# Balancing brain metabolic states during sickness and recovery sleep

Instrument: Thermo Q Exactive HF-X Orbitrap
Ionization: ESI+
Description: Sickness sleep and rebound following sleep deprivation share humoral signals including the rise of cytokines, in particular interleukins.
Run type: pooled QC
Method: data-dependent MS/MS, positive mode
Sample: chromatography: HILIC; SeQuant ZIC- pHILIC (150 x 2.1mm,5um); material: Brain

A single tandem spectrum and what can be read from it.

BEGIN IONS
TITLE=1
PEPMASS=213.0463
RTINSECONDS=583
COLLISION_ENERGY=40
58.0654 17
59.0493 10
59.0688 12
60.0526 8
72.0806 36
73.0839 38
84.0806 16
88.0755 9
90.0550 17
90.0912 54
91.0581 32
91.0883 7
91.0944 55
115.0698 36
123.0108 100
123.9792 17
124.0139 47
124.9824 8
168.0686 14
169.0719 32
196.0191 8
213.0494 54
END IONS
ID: Neutral losses: H3PO4 to 115.0698. Tentative composition C4H11N3O5P+. The selected precursor is its M+1 isotope peak. The spectrum may be mixed.
